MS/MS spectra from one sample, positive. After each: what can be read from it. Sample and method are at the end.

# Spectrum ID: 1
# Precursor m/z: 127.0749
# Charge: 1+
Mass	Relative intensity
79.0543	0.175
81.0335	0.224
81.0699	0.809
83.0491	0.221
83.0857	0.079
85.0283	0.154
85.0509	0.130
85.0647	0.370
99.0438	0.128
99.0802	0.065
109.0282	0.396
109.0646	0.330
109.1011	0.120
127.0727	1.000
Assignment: Precursor loses H2O to 109.0646, C2H2O to 85.0647, CH2O2 to 81.0699, C2H6O to 81.0335. Fragments with one fitting formula: 109.0646 C7H9O+, 99.0802 C6H11O+, 99.0438 C5H7O2+, 85.0647 C5H9O+, 85.0283 C4H5O2+, 83.0857 C6H11+, 83.0491 C5H7O+, 81.0699 C6H9+, 81.0335 C5H5O+, 79.0543 C6H7+. No formula scored well. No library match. RT = 94 s

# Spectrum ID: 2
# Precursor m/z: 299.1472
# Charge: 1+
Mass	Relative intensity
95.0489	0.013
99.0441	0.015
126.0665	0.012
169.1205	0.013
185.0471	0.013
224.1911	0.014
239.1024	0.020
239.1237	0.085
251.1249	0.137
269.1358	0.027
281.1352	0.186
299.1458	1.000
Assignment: Likely formula C13H24O6 ([M+Na]+, ion C13H24NaO6+). RT = 97 s.
Peak assignments: m/z 299.1458 precursor | m/z 281.1352 C13H22NaO5+ loss of H2O | m/z 269.1358 C12H22NaO5+ loss of CH2O | m/z 251.1249 C12H20NaO4+ loss of CH4O2 | m/z 169.1205 C8H18NaO2+ | m/z 99.0441 C5H7O2+ | m/z 95.0489 C6H7O+

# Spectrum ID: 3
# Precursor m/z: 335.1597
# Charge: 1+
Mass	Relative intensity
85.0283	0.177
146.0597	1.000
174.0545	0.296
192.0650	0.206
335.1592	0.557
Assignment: Likely formula C17H22N2O5 ([M+H]+, ion C17H23N2O5+). RT = 99 s.
Possible structures for C17H22N2O5 [M+H]+ (probability): 15% C[N+](C)(C)CC(CC(=O)[O-])OC(=O)CC1C(=O)Nc2ccccc21 (in silico) | 85% not listed
Peak assignments: m/z 335.1592 precursor | m/z 192.0650 C10H10NO3+ | m/z 174.0545 C10H8NO2+ | m/z 146.0597 C9H8NO+ | m/z 85.0283 C4H5O2+

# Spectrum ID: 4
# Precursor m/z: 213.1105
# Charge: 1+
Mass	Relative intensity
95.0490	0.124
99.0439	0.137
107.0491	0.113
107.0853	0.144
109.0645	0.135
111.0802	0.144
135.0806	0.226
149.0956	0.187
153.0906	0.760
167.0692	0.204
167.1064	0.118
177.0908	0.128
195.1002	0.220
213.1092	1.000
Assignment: Tentative composition C9H18NaO4+. The call may need more than this one scan. RT = 100 s.
Peak assignments: m/z 213.1092 precursor | m/z 153.0906 C9H13O2+ loss of H5NaO2 | m/z 135.0806 C9H11O+ loss of H7NaO3 | m/z 111.0802 C7H11O+ | m/z 109.0645 C7H9O+ | m/z 107.0853 C8H11+ | m/z 107.0491 C7H7O+ | m/z 99.0439 C5H7O2+ | m/z 95.0490 C6H7O+

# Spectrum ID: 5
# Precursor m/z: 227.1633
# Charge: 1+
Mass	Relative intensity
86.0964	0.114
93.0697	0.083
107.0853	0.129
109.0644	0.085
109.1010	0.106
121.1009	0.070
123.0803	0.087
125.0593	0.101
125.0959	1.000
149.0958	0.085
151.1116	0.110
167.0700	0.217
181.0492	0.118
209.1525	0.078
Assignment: Fragments with one fitting formula: 151.1116 C10H15O+, 123.0803 C8H11O+, 121.1009 C9H13+, 109.1010 C8H13+, 107.0853 C8H11+, 93.0697 C7H9+. No formula scored well. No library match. RT = 105 s

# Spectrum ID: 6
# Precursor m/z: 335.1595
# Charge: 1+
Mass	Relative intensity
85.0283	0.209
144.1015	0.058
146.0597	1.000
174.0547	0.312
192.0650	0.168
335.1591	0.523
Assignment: Likely formula C17H22N2O5 ([M+H]+, ion C17H23N2O5+). RT = 105 s.
Possible structures for C17H22N2O5 [M+H]+ (probability): 15% C[N+](C)(C)CC(CC(=O)[O-])OC(=O)CC1C(=O)Nc2ccccc21 (in silico) | 85% not listed
Peak assignments: m/z 335.1591 precursor | m/z 192.0650 C10H10NO3+ | m/z 174.0547 C10H8NO2+ | m/z 146.0597 C9H8NO+ | m/z 144.1015 C7H14NO2+ | m/z 85.0283 C4H5O2+

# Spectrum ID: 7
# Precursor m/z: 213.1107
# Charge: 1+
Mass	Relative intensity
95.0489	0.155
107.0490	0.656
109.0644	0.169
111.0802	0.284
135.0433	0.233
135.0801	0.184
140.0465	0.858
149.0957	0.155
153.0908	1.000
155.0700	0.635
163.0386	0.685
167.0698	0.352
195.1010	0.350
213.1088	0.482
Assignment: Tentative composition C11H17O4+. The call may need more than this one scan. RT = 105 s.
Peak assignments: m/z 195.1010 C11H15O3+ loss of H2O | m/z 167.0698 C9H11O3+ loss of C2H6O | m/z 155.0700 C8H11O3+ loss of C3H6O | m/z 153.0908 C9H13O2+ loss of C2H4O2 | m/z 149.0957 C10H13O+ loss of CH2O2 + H2O | m/z 140.0465 C7H8O3+• | m/z 135.0801 C9H11O+ loss of C2H6O3 | m/z 135.0433 C8H7O2+ loss of C3H10O2 | m/z 111.0802 C7H11O+ | m/z 109.0644 C7H9O+ | m/z 107.0490 C7H7O+ | m/z 95.0489 C6H7O+

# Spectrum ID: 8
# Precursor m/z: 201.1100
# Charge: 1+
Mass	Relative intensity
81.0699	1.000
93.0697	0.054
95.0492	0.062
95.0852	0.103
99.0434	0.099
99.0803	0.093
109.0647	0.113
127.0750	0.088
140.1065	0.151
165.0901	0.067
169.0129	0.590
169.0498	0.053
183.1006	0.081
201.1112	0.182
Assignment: Fragments with one fitting formula: 127.0750 C7H11O2+, 95.0852 C7H11+, 93.0697 C7H9+. No formula scored well. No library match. RT = 107 s

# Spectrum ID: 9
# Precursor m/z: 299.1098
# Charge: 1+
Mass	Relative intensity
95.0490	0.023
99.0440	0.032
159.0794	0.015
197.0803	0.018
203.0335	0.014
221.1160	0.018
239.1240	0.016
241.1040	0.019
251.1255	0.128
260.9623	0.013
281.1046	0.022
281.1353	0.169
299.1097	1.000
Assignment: Fragments with one fitting formula: 99.0440 C5H7O2+, 95.0490 C6H7O+. No formula scored well. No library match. RT = 114 s

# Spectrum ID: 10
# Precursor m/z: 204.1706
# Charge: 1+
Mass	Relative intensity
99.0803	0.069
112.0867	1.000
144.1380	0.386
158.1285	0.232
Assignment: Tentative composition C9H22N3O2+. RT = 116 s.
Possible structures for C9H21N3O2 [M+H]+ (probability): 42% 2-(4,4-diethoxybutyl)guanidine, CCOC(CCCN=C(N)N)OCC | 58% not listed
Peak assignments: m/z 158.1285 C7H16N3O+ loss of C2H6O | m/z 144.1380 C8H18NO+ loss of CH4N2O | m/z 112.0867 C5H10N3+ loss of C4H12O2 | m/z 99.0803 C6H11O+

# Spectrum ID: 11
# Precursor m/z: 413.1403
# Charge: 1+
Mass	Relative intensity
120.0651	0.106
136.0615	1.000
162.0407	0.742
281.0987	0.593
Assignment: Likely N6-Threonylcarbamoyladenosine, CC(O)C(NC(=O)Nc1ncnc2c1ncn2C1OC(CO)C(O)C1O)C(=O)O (C15H20N6O8, [M+H]+). Class: Purine nucleosides. RT = 121 s.
Possible structures for C15H20N6O8 [M+H]+ (probability): 76% N6-Threonylcarbamoyladenosine, CC(O)C(NC(=O)Nc1ncnc2c1ncn2C1OC(CO)C(O)C1O)C(=O)O | 24% not listed
Peak assignments: m/z 281.0987 C10H13N6O4+ | m/z 162.0407 C6H4N5O+ | m/z 136.0615 C5H6N5+ protonated adenine | m/z 120.0651 C4H10NO3+

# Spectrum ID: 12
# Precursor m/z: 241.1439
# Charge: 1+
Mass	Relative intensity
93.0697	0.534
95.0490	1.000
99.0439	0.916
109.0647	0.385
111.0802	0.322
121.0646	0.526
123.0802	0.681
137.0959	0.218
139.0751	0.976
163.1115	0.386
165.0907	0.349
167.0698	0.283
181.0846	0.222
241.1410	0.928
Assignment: Ranked ion formulas (unconfirmed): C13H21O4+, score 0.74. If right, neutral C13H20O4, [M+H]+. Assuming C13H21O4+: assigned ions: 167.0698 C9H11O3+, 165.0907 C10H13O2+, 163.1115 C11H15O+, 139.0751 C8H11O2+, 137.0959 C9H13O+, 123.0802 C8H11O+, 121.0646 C8H9O+, 111.0802 C7H11O+, 109.0647 C7H9O+, 99.0439 C5H7O2+, 95.0490 C6H7O+, 93.0697 C7H9+. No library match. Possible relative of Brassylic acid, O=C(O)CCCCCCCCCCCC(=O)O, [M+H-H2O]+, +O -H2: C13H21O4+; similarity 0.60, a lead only. RT = 124 s

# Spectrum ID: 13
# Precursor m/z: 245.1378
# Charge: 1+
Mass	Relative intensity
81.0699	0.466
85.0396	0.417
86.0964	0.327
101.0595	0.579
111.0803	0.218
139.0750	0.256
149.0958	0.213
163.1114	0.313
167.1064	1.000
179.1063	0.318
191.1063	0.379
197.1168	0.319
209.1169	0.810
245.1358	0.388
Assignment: Precursor loses 2 H2O to 209.1169, 3 H2O to 191.1063. Fragments with one fitting formula: 111.0803 C7H11O+, 101.0595 C5H9O2+, 86.0964 C5H12N+, 85.0396 C3H5N2O+, 81.0699 C6H9+. Possible markers: 86.0964 (leucine or isoleucine immonium). No formula scored well. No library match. RT = 126 s

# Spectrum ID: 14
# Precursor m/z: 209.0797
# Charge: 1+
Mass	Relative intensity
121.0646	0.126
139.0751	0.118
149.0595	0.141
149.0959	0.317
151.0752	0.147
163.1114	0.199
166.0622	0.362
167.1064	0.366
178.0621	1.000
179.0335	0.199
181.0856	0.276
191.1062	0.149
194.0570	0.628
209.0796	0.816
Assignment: Tentative composition C11H13O4+. RT = 127 s.
Peak assignments: m/z 209.0796 precursor | m/z 194.0570 C10H10O4+• | m/z 181.0856 C10H13O3+ loss of CO | m/z 179.0335 C9H7O4+ loss of C2H6 | m/z 178.0621 C10H10O3+• | m/z 166.0622 C9H10O3+• | m/z 151.0752 C9H11O2+ loss of C2H2O2 | m/z 149.0595 C9H9O2+ loss of C2H4O2 | m/z 139.0751 C8H11O2+ loss of C3H2O2 | m/z 121.0646 C8H9O+ loss of C3H4O3

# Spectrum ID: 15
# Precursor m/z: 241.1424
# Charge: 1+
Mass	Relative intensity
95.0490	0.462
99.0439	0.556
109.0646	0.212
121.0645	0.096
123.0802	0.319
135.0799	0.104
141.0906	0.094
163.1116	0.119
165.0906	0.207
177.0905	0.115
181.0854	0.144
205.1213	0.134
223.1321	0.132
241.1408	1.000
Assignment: Precursor loses H2O to 223.1321, 2 H2O to 205.1213. Ranked ion formulas (unconfirmed): C13H21O4+, score 0.89. If right, neutral C13H20O4, [M+H]+. Assuming C13H21O4+: assigned ions: 223.1321 C13H19O3+, 205.1213 C13H17O2+, 181.0854 C10H13O3+, 177.0905 C11H13O2+, 165.0906 C10H13O2+, 163.1116 C11H15O+, 141.0906 C8H13O2+, 135.0799 C9H11O+, 123.0802 C8H11O+, 121.0645 C8H9O+, 109.0646 C7H9O+, 99.0439 C5H7O2+, 95.0490 C6H7O+. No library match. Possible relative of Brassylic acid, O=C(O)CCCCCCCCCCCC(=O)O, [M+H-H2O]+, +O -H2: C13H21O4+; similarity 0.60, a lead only. RT = 131 s

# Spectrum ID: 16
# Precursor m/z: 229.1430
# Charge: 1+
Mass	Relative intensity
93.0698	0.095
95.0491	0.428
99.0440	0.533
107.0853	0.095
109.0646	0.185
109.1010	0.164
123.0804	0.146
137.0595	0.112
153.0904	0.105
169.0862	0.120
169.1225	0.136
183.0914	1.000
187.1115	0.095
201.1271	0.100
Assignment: Likely formula C12H20O4 ([M+H]+, ion C12H21O4+). RT = 135 s.
Peak assignments: m/z 169.1225 C10H17O2+ loss of C2H4O2 | m/z 169.0862 C9H13O3+ loss of C3H8O | m/z 153.0904 C9H13O2+ loss of C3H8O2 | m/z 123.0804 C8H11O+ | m/z 109.1010 C8H13+ | m/z 109.0646 C7H9O+ | m/z 107.0853 C8H11+ | m/z 99.0440 C5H7O2+ | m/z 95.0491 C6H7O+ | m/z 93.0698 C7H9+

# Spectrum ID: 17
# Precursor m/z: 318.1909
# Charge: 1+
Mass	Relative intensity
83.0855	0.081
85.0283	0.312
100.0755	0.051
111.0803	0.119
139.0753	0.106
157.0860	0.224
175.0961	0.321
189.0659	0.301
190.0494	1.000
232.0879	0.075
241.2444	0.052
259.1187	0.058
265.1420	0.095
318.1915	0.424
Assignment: Tentative composition C15H28NO6+. RT = 139 s

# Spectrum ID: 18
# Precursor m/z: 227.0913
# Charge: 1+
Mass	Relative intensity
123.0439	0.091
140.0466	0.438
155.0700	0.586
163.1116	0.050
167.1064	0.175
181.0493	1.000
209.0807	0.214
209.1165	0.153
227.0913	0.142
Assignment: [M+H]+ of C11H14O5; a weak lead is COc1cc(C(=O)CCO)cc(OC)c1O or something close to it. Class: Organooxygen compounds. RT = 139 s.
Possible structures for C11H14O5 [M+H]+ (probability): 40% COc1cc(C(=O)CCO)cc(OC)c1O | 60% not listed
Peak assignments: m/z 227.0913 precursor | m/z 209.0807 C11H13O4+ loss of H2O | m/z 181.0493 C9H9O4+ loss of C2H6O | m/z 155.0700 C8H11O3+ loss of C3H4O2 | m/z 140.0466 C7H8O3+• | m/z 123.0439 C7H7O2+

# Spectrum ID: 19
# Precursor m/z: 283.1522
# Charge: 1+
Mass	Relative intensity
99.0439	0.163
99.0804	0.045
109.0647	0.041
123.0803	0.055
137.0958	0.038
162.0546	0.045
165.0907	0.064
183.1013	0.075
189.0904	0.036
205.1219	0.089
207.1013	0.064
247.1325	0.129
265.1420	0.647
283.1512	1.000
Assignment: Tentative composition C13H24NaO5+. A better scan would help confirm this. RT = 140 s

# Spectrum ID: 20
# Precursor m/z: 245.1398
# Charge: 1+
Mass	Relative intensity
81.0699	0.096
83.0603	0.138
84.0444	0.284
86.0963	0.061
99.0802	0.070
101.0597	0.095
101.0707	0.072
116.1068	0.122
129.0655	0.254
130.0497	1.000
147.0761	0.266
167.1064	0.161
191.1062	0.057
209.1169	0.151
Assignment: Fragments with one fitting formula: 116.1068 C6H14NO+, 101.0707 C4H9N2O+, 101.0597 C5H9O2+, 99.0802 C6H11O+, 86.0963 C5H12N+, 84.0444 C4H6NO+, 83.0603 C4H7N2+, 81.0699 C6H9+. Possible markers: 84.0444 (glutamate or glutamine fragment). No formula scored well. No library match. RT = 141 s

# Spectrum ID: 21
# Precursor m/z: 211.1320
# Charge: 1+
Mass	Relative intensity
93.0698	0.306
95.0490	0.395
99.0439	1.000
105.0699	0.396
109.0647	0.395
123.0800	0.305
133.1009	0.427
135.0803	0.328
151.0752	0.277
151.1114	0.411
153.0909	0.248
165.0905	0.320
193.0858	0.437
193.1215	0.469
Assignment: Likely formula C12H18O3 ([M+H]+, ion C12H19O3+). RT = 143 s.
Peak assignments: m/z 193.1215 C12H17O2+ loss of H2O | m/z 165.0905 C10H13O2+ loss of C2H6O | m/z 153.0909 C9H13O2+ loss of C3H6O | m/z 151.1114 C10H15O+ loss of C2H4O2 | m/z 151.0752 C9H11O2+ loss of C3H8O | m/z 135.0803 C9H11O+ loss of C3H8O2 | m/z 133.1009 C10H13+ loss of C2H6O3 | m/z 123.0800 C8H11O+ loss of C4H8O2 | m/z 109.0647 C7H9O+ | m/z 105.0699 C8H9+ | m/z 99.0439 C5H7O2+ | m/z 95.0490 C6H7O+ | m/z 93.0698 C7H9+

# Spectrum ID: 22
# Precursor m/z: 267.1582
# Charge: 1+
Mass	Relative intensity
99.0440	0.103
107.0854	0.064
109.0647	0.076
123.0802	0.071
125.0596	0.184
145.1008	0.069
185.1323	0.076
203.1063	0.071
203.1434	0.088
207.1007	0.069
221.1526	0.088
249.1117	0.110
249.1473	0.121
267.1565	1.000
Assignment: Precursor loses H2O to 249.1473, CH2O2 to 221.1526, CH2O2 + H2O to 203.1434. Fragments with one fitting formula: 145.1008 C11H13+, 125.0596 C7H9O2+, 123.0802 C8H11O+, 109.0647 C7H9O+, 107.0854 C8H11+, 99.0440 C5H7O2+. No formula scored well. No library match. RT = 155 s

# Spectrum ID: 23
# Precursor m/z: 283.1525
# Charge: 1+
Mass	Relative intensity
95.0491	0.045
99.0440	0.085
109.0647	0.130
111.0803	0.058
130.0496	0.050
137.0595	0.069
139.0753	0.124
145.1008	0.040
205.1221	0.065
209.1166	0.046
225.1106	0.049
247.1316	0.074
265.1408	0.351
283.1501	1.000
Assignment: Precursor loses H2O to 265.1408, 2 H2O to 247.1316. Fragments with one fitting formula: 145.1008 C11H13+, 111.0803 C7H11O+, 109.0647 C7H9O+, 99.0440 C5H7O2+, 95.0491 C6H7O+. No formula scored well. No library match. RT = 157 s

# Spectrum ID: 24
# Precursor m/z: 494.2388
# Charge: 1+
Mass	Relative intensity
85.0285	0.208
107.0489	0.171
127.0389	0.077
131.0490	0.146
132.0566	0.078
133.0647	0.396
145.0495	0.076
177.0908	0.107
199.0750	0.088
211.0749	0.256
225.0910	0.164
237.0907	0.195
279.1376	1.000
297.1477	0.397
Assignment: Likely formula C25H32O9 ([M+NH4]+, ion C25H36NO9+). Class: Lignan glycosides. RT = 159 s.
Possible structures for C25H32O9 [M+NH4]+ (probability): 10% OCC1OC(Oc2ccc3cc2Oc2ccc(cc2)CCC(O)CC(O)CC3)C(O)C(O)C1O (in silico) | 90% not listed
Peak assignments: m/z 297.1477 C19H21O3+ | m/z 237.0907 C16H13O2+ | m/z 225.0910 C15H13O2+ | m/z 211.0749 C14H11O2+ | m/z 199.0750 C13H11O2+ | m/z 177.0908 C11H13O2+ | m/z 145.0495 C6H9O4+ | m/z 133.0647 C9H9O+ | m/z 131.0490 C9H7O+ | m/z 127.0389 C6H7O3+ | m/z 107.0489 C7H7O+ | m/z 85.0285 C4H5O2+

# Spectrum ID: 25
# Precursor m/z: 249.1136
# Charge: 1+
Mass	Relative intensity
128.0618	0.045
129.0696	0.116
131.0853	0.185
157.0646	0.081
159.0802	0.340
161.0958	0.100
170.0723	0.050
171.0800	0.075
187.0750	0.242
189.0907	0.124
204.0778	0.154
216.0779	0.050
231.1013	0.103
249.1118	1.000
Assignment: Fragments with one fitting formula: 131.0853 C10H11+, 129.0696 C10H9+. No formula scored well. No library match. RT = 162 s

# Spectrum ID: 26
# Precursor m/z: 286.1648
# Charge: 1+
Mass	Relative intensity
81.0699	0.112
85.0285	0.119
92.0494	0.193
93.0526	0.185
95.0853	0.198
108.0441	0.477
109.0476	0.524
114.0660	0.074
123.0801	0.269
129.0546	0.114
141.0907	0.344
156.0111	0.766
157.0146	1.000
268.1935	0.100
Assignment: Tentative composition C14H24NO5+. RT = 169 s

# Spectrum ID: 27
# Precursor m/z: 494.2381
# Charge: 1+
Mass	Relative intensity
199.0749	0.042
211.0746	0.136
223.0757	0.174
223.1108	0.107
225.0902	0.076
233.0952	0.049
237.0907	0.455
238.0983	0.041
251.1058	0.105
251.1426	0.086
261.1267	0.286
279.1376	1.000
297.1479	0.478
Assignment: Composition C25H36NO9+; not identified further. RT = 171 s.
Peak assignments: m/z 297.1479 C19H21O3+ | m/z 261.1267 C19H17O+ | m/z 251.1426 C18H19O+ | m/z 251.1058 C17H15O2+ | m/z 237.0907 C16H13O2+ | m/z 233.0952 C17H13O+ | m/z 225.0902 C15H13O2+ | m/z 223.1108 C16H15O+ | m/z 223.0757 C15H11O2+ | m/z 211.0746 C14H11O2+ | m/z 199.0749 C13H11O2+

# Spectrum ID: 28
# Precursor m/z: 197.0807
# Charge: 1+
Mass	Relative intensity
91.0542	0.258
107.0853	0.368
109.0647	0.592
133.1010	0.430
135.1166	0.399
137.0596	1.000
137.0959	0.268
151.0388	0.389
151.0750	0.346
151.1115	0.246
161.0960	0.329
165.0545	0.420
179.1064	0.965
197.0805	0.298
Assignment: Likely formula C10H12O4 ([M+H]+, ion C10H13O4+). RT = 172 s.
Peak assignments: m/z 197.0805 precursor | m/z 165.0545 C9H9O3+ loss of CH4O | m/z 151.0750 C9H11O2+ loss of CH2O2 | m/z 151.0388 C8H7O3+ loss of C2H6O | m/z 137.0596 C8H9O2+ loss of C2H4O2 | m/z 109.0647 C7H9O+ loss of C3H4O3 | m/z 107.0853 C8H11+ loss of C2H2O4 | m/z 91.0542 C7H7+

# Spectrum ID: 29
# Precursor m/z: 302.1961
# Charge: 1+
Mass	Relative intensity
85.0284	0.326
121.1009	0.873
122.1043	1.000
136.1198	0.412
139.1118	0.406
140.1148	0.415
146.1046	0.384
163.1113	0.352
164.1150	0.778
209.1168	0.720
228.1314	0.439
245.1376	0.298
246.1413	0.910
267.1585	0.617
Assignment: Tentative composition C15H28NO5+. RT = 183 s.
Peak assignments: m/z 267.1585 C15H23O4+ loss of H2O + NH3 | m/z 245.1376 C12H21O5+ loss of C3H7N | m/z 209.1168 C12H17O3+ loss of C3H11NO2 | m/z 163.1113 C11H15O+ | m/z 139.1118 C9H15O+ | m/z 121.1009 C9H13+ | m/z 85.0284 C4H5O2+

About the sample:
Species named by the depositors: Homo sapiens
Mass spectrometer: Q Exactive
Setting: house
Extract: ethanol
Material: surface swab
Title: Homechem LCMS data
Keywords: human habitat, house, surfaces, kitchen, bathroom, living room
